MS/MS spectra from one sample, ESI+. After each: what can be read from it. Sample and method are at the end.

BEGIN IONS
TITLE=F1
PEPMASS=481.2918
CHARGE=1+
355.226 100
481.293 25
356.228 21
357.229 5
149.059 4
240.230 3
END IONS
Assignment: Ion C28H42NaO5+, likely [M+Na]+ of C28H42O5; structure open. Class: Prenol lipids. (p = 0.84). Elutes at 12.7 min.
Structure candidates for C28H42O5 [M+Na]+, most likely first: Chaxine B, CC(C)C(C)C=CC(C)C1CCC2C(=CC(=O)OC3(C)CCC(O)CC3=O)C(=O)CCC21C, p=41%; CC(C)C(C)C=CC(C)C1CCC2C(=CC(=O)OC3CCC(C)(O)C(=O)C3)C(=O)CCC21C, p=4%; other, p=55%

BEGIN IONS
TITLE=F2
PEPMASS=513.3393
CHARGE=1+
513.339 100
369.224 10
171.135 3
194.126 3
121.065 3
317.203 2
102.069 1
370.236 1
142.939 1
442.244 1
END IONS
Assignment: Best ion formula, uncertain: C26H50NaO8+. This scan alone may not settle the call. (p = 0.69). Elutes at 12.8 min.
Assigned peaks: 121.065: C8H9O+; 369.224: C18H34NaO6+; 513.339: C26H50NaO8+ precursor
Structure candidates for C26H50O8 [M+Na]+, most likely first: bis[2-(2-butoxyethoxy)ethyl] decanedioate, CCCCOCCOCCOC(=O)CCCCCCCCC(=O)OCCOCCOCCCC, p=11%; other, p=89%

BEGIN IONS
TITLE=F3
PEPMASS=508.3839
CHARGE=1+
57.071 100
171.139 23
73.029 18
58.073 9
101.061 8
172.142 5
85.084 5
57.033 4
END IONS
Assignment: Tentatively CCCCC(CC)C(=O)OCCOCCOCCOCCOCCOC(=O)C(CC)CCCC (C26H50O8, [M+NH4]+). (p = 0.55). Elutes at 12.9 min.
Assigned peaks: 57.071: C4H9+; 73.029: C3H5O2+; 101.061: C5H9O2+; 171.139: C10H19O2+
Structure candidates for C26H50O8 [M+NH4]+, most likely first: CCCCC(CC)C(=O)OCCOCCOCCOCCOCCOC(=O)C(CC)CCCC, p=55%; CCCCCCCC(=O)OCCOCCOCCOCCOCCOC(=O)C(CC)CCCC, p=7%; other, p=38%

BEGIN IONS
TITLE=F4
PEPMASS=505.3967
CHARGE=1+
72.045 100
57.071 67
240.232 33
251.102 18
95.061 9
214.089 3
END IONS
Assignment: By mass alone: 95.061 C5H7N2+, 72.045 C3H6NO+, 57.071 C4H9+. Elutes at 12.9 min.

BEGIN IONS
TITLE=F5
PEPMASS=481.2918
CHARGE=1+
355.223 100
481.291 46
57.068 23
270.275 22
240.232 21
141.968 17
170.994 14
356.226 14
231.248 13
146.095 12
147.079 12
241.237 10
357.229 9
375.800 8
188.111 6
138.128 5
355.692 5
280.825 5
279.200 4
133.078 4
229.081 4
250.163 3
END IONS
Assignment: Best ion formula, uncertain: C28H42NaO5+. This scan alone may not settle the call. Elutes at 12.8 min.

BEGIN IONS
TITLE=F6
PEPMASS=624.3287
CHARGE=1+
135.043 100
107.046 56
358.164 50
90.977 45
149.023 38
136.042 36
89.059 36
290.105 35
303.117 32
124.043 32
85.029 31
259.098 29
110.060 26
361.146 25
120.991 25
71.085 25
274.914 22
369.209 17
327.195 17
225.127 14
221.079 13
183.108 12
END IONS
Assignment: By mass alone: 89.059 C4H9O2+, 85.029 C4H5O2+, 71.085 C5H11+. Possible markers: 89.059 (polyethylene glycol unit). Elutes at 12.8 min.

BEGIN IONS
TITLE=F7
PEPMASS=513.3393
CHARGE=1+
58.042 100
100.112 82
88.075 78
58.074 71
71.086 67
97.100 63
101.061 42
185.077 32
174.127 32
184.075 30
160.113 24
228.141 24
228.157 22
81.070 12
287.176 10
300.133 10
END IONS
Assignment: Best ion formula, uncertain: C26H50NaO8+. This scan alone may not settle the call. Some main peaks are unassigned, so the spectrum may be mixed. Elutes at 12.9 min.

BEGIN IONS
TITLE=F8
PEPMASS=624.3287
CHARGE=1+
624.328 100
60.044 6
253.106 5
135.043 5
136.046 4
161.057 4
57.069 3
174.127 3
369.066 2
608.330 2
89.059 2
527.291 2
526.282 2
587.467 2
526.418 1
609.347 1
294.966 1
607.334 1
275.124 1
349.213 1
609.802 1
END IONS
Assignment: By mass alone: 89.059 C4H9O2+, 60.044 C2H6NO+, 57.069 C4H9+. Possible markers: 89.059 (polyethylene glycol unit). Elutes at 12.8 min.

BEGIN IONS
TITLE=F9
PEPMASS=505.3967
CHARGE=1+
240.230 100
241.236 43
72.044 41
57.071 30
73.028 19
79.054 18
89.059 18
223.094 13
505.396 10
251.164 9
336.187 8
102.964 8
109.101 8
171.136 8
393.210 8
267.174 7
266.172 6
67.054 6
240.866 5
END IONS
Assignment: By mass alone: 89.059 C4H9O2+, 79.054 C6H7+, 72.044 C3H6NO+, 67.054 C5H7+. Possible markers: 89.059 (polyethylene glycol unit). Elutes at 12.9 min.

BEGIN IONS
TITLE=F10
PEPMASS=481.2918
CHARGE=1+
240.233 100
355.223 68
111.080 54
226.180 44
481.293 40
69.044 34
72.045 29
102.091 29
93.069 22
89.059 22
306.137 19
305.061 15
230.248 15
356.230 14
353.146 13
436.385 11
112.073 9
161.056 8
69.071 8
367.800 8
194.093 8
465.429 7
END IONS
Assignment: Best ion formula, uncertain: C28H42NaO5+. This scan alone may not settle the call. Some main peaks are unassigned, so the spectrum may be mixed. Elutes at 12.8 min.

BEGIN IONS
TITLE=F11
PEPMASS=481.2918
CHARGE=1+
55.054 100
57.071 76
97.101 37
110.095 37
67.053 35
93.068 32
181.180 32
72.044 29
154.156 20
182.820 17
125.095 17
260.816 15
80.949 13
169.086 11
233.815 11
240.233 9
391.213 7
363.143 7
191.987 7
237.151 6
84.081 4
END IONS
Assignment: Ion C28H42NaO5+, likely [M+Na]+ of C28H42O5; structure open. This scan alone may not settle the call. (p = 0.78). Elutes at 12.8 min.
Assigned peaks: 55.054: C4H7+; 57.071: C4H9+; 97.101: C7H13+; 169.086: C9H13O3+
Structure candidates for C28H42O5 [M+Na]+, most likely first: Chaxine B, CC(C)C(C)C=CC(C)C1CCC2C(=CC(=O)OC3(C)CCC(O)CC3=O)C(=O)CCC21C, p=30%; CC(C)C(C)C=CC(C)C1CCC2C(=CC(=O)OC3CCC(C)(O)C(=O)C3)C(=O)CCC21C, p=3%; other, p=67%

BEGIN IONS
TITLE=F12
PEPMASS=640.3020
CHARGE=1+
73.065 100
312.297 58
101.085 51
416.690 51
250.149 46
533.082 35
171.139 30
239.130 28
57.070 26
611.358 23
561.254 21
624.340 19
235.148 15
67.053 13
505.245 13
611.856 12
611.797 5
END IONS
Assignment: By mass alone: 171.139 C10H19O2+, 73.065 C4H9O+, 57.070 C4H9+. Elutes at 12.8 min.

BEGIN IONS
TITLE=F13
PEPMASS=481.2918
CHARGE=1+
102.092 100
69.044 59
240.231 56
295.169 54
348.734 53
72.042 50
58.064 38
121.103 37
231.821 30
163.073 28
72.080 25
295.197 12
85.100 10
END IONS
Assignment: Best ion formula, uncertain: C28H42NaO5+. This scan alone may not settle the call. Some main peaks are unassigned, so the spectrum may be mixed. Elutes at 12.8 min.

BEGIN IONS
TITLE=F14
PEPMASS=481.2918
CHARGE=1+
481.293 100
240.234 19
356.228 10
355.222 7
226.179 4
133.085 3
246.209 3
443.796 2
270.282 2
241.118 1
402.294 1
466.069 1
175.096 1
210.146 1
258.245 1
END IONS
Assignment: Best ion formula, uncertain: C28H42NaO5+. This scan alone may not settle the call. Elutes at 12.8 min.

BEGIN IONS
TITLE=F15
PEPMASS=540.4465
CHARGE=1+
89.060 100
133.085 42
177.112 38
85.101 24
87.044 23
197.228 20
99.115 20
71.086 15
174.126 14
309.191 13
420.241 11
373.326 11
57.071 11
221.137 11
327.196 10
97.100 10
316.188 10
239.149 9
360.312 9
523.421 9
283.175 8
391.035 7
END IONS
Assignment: Ion C28H62NO8+, likely [M+NH4]+ of C28H58O8; structure open. Class: Organooxygen compounds. (p = 0.74). Elutes at 12.8 min.
Assigned peaks: 57.071: C4H9+; 71.086: C5H11+; 85.101: C6H13+; 87.044: C4H7O2+; 197.228: C14H29+; 239.149: C10H23O6+; 283.175: C12H27O7+; 523.421: C28H59O8+
Structure candidates for C28H58O8 [M+NH4]+, most likely first: CCCCCCCCCCCCCCOCCOCCOCCOCCOCCOCCOCCO, p=38%; CCCCCCCOCCOCCOCCOCCOCCOCCOCCOCCCCCCC, p=11%; CCCCCCCCOCCOCCOCCOCCOCCOCCOCCOCCCCCC, p=4%; other, p=47%

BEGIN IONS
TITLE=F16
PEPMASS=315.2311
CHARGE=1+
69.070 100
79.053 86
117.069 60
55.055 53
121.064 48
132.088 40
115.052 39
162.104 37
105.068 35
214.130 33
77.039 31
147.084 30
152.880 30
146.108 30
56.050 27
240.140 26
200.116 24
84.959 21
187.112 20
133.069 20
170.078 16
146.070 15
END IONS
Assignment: Composition C21H31O2+; not identified further. Elutes at 12.7 min.

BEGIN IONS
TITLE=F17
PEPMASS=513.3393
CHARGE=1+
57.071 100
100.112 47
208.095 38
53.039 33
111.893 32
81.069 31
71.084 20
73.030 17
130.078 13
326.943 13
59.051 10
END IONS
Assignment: Composition C26H50NaO8+; not identified further. Another ion of the same compound would help confirm this. Elutes at 12.8 min.

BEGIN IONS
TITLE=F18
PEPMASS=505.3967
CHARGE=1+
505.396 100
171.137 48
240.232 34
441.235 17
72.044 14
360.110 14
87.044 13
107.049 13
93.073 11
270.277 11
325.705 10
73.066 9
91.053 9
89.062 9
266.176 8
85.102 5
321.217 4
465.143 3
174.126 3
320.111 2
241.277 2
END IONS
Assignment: By mass alone: 107.049 C7H7O+, 87.044 C4H7O2+, 85.102 C6H13+, 72.044 C3H6NO+. Elutes at 12.9 min.

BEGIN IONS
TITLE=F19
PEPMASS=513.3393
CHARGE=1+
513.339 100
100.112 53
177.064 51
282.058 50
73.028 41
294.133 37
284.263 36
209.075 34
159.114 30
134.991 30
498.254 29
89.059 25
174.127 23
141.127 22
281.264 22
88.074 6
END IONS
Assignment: Best ion formula, uncertain: C26H50NaO8+. This scan alone may not settle the call. Some main peaks are unassigned, so the spectrum may be mixed. Elutes at 12.9 min.

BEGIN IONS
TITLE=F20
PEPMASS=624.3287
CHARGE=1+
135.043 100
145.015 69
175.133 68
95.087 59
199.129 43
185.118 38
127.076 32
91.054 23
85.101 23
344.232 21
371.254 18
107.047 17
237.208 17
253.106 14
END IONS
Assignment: By mass alone: 127.076 C7H11O2+, 91.054 C7H7+, 85.101 C6H13+. Possible markers: 91.054 (benzyl or tropylium). Elutes at 12.7 min.

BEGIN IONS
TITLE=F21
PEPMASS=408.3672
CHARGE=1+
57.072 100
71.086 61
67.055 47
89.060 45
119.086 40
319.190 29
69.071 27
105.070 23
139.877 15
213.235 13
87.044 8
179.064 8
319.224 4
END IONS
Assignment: Ion C22H50NO5+, likely [M+NH4]+ of C22H46O5; structure open. (p = 0.74). Elutes at 12.9 min.
Assigned peaks: 67.055: C5H7+; 71.086: C5H11+; 87.044: C4H7O2+; 105.070: C8H9+; 119.086: C9H11+
Structure candidates for C22H46O5 [M+NH4]+, most likely first: 2-[2-[2-(2-tetradecoxyethoxy)ethoxy]ethoxy]ethanol, CCCCCCCCCCCCCCOCCOCCOCCOCCO, p=46%; other, p=54%

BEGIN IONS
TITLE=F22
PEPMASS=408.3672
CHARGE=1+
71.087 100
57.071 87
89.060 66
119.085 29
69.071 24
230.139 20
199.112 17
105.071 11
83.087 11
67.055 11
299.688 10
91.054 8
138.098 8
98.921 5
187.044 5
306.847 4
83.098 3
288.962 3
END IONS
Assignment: Ion C22H50NO5+, likely [M+NH4]+ of C22H46O5; structure open. (p = 0.74). Elutes at 12.9 min.
Assigned peaks: 67.055: C5H7+; 69.071: C5H9+; 71.087: C5H11+; 91.054: C7H7+; 105.071: C8H9+; 119.085: C9H11+
Structure candidates for C22H46O5 [M+NH4]+, most likely first: 2-[2-[2-(2-tetradecoxyethoxy)ethoxy]ethoxy]ethanol, CCCCCCCCCCCCCCOCCOCCOCCOCCO, p=46%; other, p=54%

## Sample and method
Organism or sample type: Tolypocladium inflatum
Acquired on: 6545 Q-TOF LC/MS
Preparation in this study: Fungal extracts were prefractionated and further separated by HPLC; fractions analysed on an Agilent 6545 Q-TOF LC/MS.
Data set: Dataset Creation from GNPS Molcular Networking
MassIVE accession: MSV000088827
